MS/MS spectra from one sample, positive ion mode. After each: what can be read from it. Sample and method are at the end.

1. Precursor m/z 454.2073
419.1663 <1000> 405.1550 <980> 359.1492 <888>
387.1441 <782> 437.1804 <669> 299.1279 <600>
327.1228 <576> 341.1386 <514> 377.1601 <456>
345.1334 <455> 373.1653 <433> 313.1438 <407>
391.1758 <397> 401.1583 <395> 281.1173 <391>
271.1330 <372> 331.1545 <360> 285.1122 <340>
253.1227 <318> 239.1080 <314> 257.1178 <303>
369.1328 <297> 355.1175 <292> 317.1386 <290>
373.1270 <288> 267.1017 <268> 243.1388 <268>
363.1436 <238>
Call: C22H32NO9+; most likely C22H28O9 as [M+NH4]+. No structure assigned. RT = 7.0 min.
Fragment ions: 239.1080 C16H15O2+; 243.1388 C16H19O2+; 257.1178 C16H17O3+; 271.1330 C17H19O3+; 313.1438 C19H21O4+; 317.1386 C18H21O5+; 327.1228 C19H19O5+; 331.1545 C19H23O5+; 341.1386 C20H21O5+; 345.1334 C19H21O6+; 355.1175 C20H19O6+ (C2H13NO3 lost); 359.1492 C20H23O6+ (C2H9NO3 lost); 363.1436 C19H23O7+ (C3H9NO2 lost); 369.1328 C21H21O6+ (CH11NO3 lost); 373.1653 C21H25O6+ (CH7NO3 lost); 377.1601 C20H25O7+ (C2H7NO2 lost); 387.1441 C21H23O7+ (CH9NO2 lost); 391.1758 C21H27O7+ (CH5NO2 lost); 405.1550 C21H25O8+ (CH7NO lost); 437.1804 C22H29O9+ (NH3 lost)

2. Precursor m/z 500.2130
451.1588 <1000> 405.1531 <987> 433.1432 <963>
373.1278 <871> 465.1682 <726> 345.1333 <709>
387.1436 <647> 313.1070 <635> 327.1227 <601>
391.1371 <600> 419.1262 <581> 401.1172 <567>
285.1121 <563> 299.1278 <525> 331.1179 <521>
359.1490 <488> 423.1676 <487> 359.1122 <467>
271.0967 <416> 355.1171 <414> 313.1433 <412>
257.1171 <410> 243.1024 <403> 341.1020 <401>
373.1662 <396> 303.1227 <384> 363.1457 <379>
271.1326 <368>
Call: The ion is C23H34NO11+. RT = 7.0 min

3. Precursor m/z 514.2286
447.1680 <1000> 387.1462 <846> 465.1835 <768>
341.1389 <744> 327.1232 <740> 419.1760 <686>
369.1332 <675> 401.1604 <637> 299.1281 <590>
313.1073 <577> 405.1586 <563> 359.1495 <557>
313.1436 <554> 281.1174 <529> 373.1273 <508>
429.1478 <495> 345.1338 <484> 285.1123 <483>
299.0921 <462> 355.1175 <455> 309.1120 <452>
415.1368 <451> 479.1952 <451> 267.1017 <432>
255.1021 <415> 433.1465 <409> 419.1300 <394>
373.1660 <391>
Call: Ion formula probably C24H36NO11+. This spectrum alone may not be enough to confirm it. RT = 7.0 min

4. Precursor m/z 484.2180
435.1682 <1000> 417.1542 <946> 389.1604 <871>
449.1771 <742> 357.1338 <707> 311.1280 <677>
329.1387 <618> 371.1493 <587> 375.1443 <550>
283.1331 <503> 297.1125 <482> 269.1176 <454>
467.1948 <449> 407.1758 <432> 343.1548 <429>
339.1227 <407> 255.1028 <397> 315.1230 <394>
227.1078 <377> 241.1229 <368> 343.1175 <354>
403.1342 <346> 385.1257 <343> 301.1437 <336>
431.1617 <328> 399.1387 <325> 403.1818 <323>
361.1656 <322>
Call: C23H34NO10+; most likely C23H30O10 as [M+NH4]+. No structure assigned. RT = 7.0 min

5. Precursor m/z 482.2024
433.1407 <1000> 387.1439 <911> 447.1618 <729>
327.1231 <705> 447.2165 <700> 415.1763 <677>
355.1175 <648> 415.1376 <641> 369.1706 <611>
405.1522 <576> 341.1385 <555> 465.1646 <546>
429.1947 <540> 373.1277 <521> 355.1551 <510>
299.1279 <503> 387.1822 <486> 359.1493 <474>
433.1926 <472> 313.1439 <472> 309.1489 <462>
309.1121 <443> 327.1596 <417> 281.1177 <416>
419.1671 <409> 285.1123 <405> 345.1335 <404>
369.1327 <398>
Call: C23H32NO10+; most likely C23H28O10 as [M+NH4]+. No structure assigned. RT = 7.0 min

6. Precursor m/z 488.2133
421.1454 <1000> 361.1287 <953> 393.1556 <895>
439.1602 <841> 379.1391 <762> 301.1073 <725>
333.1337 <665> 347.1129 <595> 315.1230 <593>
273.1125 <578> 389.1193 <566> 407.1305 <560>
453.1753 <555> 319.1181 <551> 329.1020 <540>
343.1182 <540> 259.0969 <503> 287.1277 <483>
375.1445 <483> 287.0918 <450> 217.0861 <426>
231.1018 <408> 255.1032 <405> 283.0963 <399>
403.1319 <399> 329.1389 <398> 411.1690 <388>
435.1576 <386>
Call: C22H34NO11+; most likely C22H30O11 as [M+NH4]+. No structure assigned. RT = 7.0 min.
Fragment ions: 217.0861 C13H13O3+; 231.1018 C14H15O3+; 259.0969 C15H15O4+; 329.1389 C19H21O5+; 343.1182 C19H19O6+; 361.1287 C19H21O7+; 375.1445 C20H23O7+; 379.1391 C19H23O8+; 393.1556 C20H25O8+ (C2H9NO3 lost); 439.1602 C21H27O10+ (CH7NO lost); 453.1753 C22H29O10+ (H2O + NH3 lost)

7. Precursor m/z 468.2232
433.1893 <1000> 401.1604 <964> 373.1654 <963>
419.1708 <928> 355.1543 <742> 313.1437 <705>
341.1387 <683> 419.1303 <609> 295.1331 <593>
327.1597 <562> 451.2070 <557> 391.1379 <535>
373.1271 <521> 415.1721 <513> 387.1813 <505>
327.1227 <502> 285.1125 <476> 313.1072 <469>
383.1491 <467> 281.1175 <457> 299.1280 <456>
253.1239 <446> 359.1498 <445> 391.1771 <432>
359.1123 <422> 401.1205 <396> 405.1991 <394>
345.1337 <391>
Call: The ion is C23H34NO9+. RT = 7.0 min.
Fragment ions: 327.1597 C20H23O4+; 341.1387 C20H21O5+; 355.1543 C21H23O5+; 359.1498 C20H23O6+; 373.1654 C21H25O6+ (C2H9NO3 lost); 383.1491 C22H23O6+ (CH11NO3 lost); 387.1813 C22H27O6+ (CH7NO3 lost); 391.1379 C20H23O8+ (C3H11NO lost); 391.1771 C21H27O7+ (C2H7NO2 lost); 401.1604 C22H25O7+ (CH9NO2 lost); 405.1991 C18H31NO9+•; 419.1708 C22H27O8+ (CH7NO lost)

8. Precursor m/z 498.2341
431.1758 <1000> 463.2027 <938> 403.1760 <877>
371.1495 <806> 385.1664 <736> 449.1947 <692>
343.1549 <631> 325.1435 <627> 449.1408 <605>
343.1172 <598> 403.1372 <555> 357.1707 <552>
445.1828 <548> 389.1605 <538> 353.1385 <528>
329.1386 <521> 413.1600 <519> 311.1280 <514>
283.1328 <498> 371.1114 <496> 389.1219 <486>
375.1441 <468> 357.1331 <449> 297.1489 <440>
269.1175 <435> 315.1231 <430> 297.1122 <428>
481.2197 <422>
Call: C24H36NO10+; most likely C24H32O10 as [M+NH4]+. No structure assigned. RT = 7.0 min

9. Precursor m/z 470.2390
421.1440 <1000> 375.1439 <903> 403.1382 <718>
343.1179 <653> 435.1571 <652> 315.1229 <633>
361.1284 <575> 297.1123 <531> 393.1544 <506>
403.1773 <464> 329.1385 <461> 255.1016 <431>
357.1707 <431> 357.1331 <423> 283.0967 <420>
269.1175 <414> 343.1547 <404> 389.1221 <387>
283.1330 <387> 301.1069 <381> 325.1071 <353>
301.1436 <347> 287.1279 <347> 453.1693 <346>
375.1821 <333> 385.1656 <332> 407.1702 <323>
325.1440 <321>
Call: C23H36NO9+; most likely C23H32O9 as [M+NH4]+. No structure assigned. Much of the strong signal is not assigned to this ion. RT = 7.0 min

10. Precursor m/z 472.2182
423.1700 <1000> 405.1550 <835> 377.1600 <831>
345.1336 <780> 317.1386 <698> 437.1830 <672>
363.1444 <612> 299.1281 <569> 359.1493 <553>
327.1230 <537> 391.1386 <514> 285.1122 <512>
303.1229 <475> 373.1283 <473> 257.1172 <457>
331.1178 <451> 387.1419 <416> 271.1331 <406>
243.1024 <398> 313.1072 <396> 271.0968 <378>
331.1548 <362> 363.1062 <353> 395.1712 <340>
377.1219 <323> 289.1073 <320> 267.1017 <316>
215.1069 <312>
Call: C22H34NO10+; most likely C22H30O10 as [M+NH4]+. No structure assigned. RT = 7.0 min.
Fragment ions: 215.1069 C14H15O2+; 243.1024 C15H15O3+; 257.1172 C16H17O3+; 327.1230 C19H19O5+; 331.1548 C19H23O5+; 345.1336 C19H21O6+; 359.1493 C20H23O6+; 363.1444 C19H23O7+; 373.1283 C20H21O7+ (C2H13NO3 lost); 377.1600 C20H25O7+ (C2H9NO3 lost); 391.1386 C20H23O8+ (C2H11NO2 lost); 395.1712 C20H27O8+ (C2H7NO2 lost); 405.1550 C21H25O8+ (CH9NO2 lost)

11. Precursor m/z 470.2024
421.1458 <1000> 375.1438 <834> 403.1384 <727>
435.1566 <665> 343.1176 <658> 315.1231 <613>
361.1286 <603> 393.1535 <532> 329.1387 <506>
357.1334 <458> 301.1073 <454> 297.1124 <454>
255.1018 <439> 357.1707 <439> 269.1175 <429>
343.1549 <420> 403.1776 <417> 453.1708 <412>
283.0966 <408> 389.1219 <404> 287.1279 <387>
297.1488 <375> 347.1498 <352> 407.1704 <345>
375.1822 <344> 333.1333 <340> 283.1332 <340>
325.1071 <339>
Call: C22H32NO10+; most likely C22H28O10 as [M+NH4]+. No structure assigned. RT = 7.0 min.
Fragment ions: 255.1018 C16H15O3+; 287.1279 C17H19O4+; 297.1488 C19H21O3+; 325.1071 C19H17O5+; 329.1387 C19H21O5+; 333.1333 C18H21O6+; 343.1176 C19H19O6+; 343.1549 C20H23O5+; 347.1498 C19H23O6+; 357.1334 C20H21O6+; 357.1707 C21H25O5+; 361.1286 C19H21O7+; 375.1438 C20H23O7+ (C2H9NO3 lost); 403.1384 C21H23O8+ (CH9NO2 lost); 407.1704 C21H27O8+ (CH5NO2 lost)

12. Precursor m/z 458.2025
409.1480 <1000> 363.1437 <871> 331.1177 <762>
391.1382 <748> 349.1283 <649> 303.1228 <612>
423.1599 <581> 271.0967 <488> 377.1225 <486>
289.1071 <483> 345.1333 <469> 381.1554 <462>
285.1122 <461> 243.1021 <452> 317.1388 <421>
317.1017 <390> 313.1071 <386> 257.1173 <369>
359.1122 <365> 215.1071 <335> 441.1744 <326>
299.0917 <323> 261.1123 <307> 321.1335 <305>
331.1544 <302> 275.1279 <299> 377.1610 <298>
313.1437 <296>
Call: C21H32NO10+; most likely C21H28O10 as [M+NH4]+. No structure assigned. RT = 7.1 min.
Fragment ions: 215.1071 C14H15O2+; 243.1021 C15H15O3+; 261.1123 C15H17O4+; 275.1279 C16H19O4+; 313.1071 C18H17O5+; 313.1437 C19H21O4+; 317.1388 C18H21O5+; 321.1335 C17H21O6+; 331.1177 C18H19O6+; 331.1544 C19H23O5+; 345.1333 C19H21O6+; 349.1283 C18H21O7+; 359.1122 C19H19O7+ (C2H13NO3 lost); 363.1437 C19H23O7+ (C2H9NO3 lost); 377.1225 C19H21O8+ (C2H11NO2 lost); 377.1610 C20H25O7+ (CH7NO3 lost); 381.1554 C19H25O8+ (C2H7NO2 lost); 391.1382 C20H23O8+ (CH9NO2 lost)

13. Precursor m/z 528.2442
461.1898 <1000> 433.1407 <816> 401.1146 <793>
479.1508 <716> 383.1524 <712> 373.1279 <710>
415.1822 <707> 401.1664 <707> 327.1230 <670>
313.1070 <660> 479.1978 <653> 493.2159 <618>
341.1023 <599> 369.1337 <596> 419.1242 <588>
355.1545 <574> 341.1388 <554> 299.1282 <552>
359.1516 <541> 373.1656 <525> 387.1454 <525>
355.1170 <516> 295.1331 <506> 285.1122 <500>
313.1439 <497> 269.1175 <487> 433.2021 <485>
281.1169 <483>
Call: Ion formula probably C25H38NO11+. This scan alone may not settle the call. Much of the strong signal is not assigned to this ion. RT = 7.1 min

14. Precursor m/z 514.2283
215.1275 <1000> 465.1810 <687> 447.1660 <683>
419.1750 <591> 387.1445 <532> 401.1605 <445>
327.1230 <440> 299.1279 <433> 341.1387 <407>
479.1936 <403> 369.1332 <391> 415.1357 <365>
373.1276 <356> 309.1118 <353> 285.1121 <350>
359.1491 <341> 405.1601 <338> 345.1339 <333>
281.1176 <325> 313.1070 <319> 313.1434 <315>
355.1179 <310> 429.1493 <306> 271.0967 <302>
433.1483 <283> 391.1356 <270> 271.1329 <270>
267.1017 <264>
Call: Ion formula probably C24H36NO11+. This scan alone may not settle the call. RT = 7.1 min

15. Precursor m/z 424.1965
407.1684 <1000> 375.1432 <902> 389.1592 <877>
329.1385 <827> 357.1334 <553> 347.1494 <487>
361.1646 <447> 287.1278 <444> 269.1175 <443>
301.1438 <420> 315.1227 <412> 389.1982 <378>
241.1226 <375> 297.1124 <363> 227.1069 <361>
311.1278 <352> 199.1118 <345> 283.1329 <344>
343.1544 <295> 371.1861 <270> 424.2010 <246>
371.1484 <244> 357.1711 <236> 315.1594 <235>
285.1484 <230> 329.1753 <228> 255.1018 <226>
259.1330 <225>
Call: C21H30NO8+; most likely C21H26O8 as [M+NH4]+. No structure assigned. RT = 7.1 min.
Fragment ions: 199.1118 C14H15O+; 227.1069 C15H15O2+; 241.1226 C16H17O2+; 259.1330 C16H19O3+; 283.1329 C18H19O3+; 285.1484 C18H21O3+; 287.1278 C17H19O4+; 297.1124 C18H17O4+; 301.1438 C18H21O4+; 311.1278 C19H19O4+; 315.1227 C18H19O5+; 315.1594 C19H23O4+; 329.1385 C19H21O5+ (C2H9NO3 lost); 329.1753 C20H25O4+ (CH5NO4 lost); 343.1544 C20H23O5+ (CH7NO3 lost); 347.1494 C19H23O6+ (C2H7NO2 lost); 357.1334 C20H21O6+ (CH9NO2 lost); 361.1646 C20H25O6+ (CH5NO2 lost); 371.1484 C21H23O6+ (2 H2O + NH3 lost); 375.1432 C20H23O7+ (CH7NO lost); 389.1592 C21H25O7+ (H2O + NH3 lost); 424.2010 C21H30NO8+ (precursor)

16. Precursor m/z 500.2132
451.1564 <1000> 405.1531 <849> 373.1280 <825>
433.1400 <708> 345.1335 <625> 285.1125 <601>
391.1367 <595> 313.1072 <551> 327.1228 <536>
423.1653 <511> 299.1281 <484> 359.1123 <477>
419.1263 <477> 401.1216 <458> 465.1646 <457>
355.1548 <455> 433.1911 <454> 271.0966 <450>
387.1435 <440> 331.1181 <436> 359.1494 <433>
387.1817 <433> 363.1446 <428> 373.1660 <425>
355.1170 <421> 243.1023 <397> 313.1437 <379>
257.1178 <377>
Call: The ion is C23H34NO11+. RT = 7.1 min

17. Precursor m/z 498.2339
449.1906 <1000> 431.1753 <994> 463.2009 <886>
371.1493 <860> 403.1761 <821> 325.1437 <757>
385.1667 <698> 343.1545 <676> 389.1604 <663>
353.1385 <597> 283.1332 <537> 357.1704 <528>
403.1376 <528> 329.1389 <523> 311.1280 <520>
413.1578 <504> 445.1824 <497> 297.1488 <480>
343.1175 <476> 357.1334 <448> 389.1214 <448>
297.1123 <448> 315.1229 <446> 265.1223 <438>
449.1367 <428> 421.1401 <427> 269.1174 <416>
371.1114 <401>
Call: C24H36NO10+; most likely C24H32O10 as [M+NH4]+. No structure assigned. RT = 7.1 min

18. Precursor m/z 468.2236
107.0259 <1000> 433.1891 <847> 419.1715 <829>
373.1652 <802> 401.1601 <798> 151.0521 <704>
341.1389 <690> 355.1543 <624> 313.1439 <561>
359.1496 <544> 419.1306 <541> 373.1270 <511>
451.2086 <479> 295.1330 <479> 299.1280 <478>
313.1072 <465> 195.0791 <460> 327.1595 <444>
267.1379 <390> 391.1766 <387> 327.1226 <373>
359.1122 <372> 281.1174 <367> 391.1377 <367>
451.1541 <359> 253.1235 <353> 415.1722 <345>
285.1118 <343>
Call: The ion is C23H34NO9+. RT = 7.2 min

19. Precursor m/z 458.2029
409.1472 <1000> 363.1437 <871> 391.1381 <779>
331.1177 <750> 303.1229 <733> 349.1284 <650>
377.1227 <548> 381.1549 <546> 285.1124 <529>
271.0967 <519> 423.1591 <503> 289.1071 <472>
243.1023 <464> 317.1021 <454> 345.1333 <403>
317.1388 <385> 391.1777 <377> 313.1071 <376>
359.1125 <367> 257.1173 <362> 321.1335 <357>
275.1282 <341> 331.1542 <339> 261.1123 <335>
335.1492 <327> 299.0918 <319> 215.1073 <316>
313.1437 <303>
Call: C21H32NO10+; most likely C21H28O10 as [M+NH4]+. No structure assigned. RT = 7.2 min.
Fragment ions: 215.1073 C14H15O2+; 243.1023 C15H15O3+; 261.1123 C15H17O4+; 275.1282 C16H19O4+; 313.1071 C18H17O5+; 313.1437 C19H21O4+; 317.1388 C18H21O5+; 321.1335 C17H21O6+; 331.1177 C18H19O6+; 331.1542 C19H23O5+; 335.1492 C18H23O6+; 345.1333 C19H21O6+; 349.1284 C18H21O7+; 359.1125 C19H19O7+ (C2H13NO3 lost); 363.1437 C19H23O7+ (C2H9NO3 lost); 377.1227 C19H21O8+ (C2H11NO2 lost); 381.1549 C19H25O8+ (C2H7NO2 lost); 391.1381 C20H23O8+ (CH9NO2 lost)

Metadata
Source given for the study: Ocean Environmental Samples
MS platform: Q Exactive
This injection: method: Q Exactive LC-MS
Project: 220420 PlumesBlooms EnvMetabOrbi
